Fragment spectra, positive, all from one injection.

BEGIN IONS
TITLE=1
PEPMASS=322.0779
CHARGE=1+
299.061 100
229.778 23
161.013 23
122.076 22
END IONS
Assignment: Reads as siloxane background ion. A better scan would help confirm this. (p = 0.93). Observed at 293 s.

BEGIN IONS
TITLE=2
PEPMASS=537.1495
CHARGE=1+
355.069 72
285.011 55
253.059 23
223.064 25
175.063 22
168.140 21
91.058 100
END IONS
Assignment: Reads as siloxane background ion. (p = 0.95). Observed at 298 s.

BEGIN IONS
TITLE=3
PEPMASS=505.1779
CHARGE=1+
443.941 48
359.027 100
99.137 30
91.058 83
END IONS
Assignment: Reads as siloxane background ion. A better scan would help confirm this. (p = 0.93). Observed at 295 s.

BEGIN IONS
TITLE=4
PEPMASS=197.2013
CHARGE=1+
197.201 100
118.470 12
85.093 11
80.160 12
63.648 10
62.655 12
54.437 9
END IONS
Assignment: Tentative composition C12H25N2+. A better scan would help confirm this. Observed at 298 s.

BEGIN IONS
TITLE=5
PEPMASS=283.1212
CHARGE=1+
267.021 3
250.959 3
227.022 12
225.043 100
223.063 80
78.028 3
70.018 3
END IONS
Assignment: Reads as siloxane background ion. (p = 0.95). Observed at 295 s.

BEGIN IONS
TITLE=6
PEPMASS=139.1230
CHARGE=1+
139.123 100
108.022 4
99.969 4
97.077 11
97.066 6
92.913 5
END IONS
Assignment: Composition C8H15N2+; not identified further. Observed at 298 s.

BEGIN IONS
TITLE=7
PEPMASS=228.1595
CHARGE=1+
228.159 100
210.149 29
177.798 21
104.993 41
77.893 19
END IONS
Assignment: Tentative composition C12H22NO3+. The spectrum may be mixed. Observed at 297 s.

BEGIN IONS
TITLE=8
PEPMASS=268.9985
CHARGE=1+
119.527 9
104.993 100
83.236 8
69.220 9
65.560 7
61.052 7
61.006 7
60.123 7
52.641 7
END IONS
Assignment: Probably not a sample metabolite as such: salt cluster ion, C6H9O6Na4+. A better scan would help confirm this. (p = 0.95). Observed at 297 s.

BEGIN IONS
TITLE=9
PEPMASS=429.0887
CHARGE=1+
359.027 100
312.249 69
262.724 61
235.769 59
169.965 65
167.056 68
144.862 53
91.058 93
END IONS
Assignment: Reads as siloxane background ion. A better scan would help confirm this. (p = 0.93). Observed at 300 s.

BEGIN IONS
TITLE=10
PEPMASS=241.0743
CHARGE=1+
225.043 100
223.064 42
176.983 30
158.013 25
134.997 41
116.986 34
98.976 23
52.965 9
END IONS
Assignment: Reads as siloxane background ion. (p = 0.95) The spectrum may be mixed. Observed at 293 s.

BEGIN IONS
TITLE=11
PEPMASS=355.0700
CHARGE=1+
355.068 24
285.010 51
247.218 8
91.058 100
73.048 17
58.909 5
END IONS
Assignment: Reads as siloxane background ion. (p = 0.95). Observed at 294 s.

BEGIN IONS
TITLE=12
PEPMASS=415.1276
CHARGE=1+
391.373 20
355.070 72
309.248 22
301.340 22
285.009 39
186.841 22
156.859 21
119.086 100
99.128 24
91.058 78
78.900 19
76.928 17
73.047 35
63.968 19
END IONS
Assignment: Reads as siloxane background ion. (p = 0.95). Observed at 294 s.

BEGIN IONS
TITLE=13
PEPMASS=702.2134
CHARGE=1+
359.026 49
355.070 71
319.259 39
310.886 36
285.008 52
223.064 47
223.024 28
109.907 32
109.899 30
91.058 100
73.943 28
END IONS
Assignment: Reads as siloxane background ion. A better scan would help confirm this. (p = 0.93). Observed at 297 s.

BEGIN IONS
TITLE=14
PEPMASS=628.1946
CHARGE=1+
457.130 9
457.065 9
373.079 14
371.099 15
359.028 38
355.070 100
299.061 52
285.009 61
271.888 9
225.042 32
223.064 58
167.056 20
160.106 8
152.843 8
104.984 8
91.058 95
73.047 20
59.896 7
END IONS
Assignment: Reads as siloxane background ion. (p = 0.95). Observed at 296 s.

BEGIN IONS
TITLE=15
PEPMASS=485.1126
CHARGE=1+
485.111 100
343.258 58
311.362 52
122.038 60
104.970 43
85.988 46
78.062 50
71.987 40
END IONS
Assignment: Tentative composition C23H21F3N2NaO3S+. This ion alone may not settle the call. Observed at 299 s.

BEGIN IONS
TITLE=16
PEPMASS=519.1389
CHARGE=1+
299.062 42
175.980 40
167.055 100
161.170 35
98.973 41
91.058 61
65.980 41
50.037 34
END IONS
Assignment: Reads as siloxane background ion. A better scan would help confirm this. (p = 0.93). Observed at 298 s.

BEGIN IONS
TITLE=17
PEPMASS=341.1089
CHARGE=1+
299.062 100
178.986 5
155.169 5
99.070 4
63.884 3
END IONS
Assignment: Reads as siloxane background ion. A better scan would help confirm this. (p = 0.93). Observed at 294 s.

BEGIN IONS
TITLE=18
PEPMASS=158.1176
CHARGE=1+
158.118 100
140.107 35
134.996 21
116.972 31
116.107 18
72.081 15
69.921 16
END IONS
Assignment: Tentative composition C8H16NO2+. (p = 0.85) The spectrum may be mixed. Observed at 296 s.
Peak formulas, by exact mass: 158.118 C8H16NO2+ (precursor); 140.107 C8H14NO+; 116.107 C6H14NO+; 72.081 C4H10N+
Structure candidates for C8H15NO2 [M+H]+, most likely first: CCCN1CCC(=O)C(O)C1 (in silico): 0.12; none of these: 0.88

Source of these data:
Organism or sample type: Homo sapiens
MS platform: Thermo Scientific Q Exactive Orbitrap
This injection: treatment: intracerebroventricular transplantation of allogeneic neural stem cells; material: cerebrospinal fluid; method: lipidomics positive mode; clinical group: secondary progressive multiple sclerosis; time: run-in end (before transplantation); time group: REND
Project: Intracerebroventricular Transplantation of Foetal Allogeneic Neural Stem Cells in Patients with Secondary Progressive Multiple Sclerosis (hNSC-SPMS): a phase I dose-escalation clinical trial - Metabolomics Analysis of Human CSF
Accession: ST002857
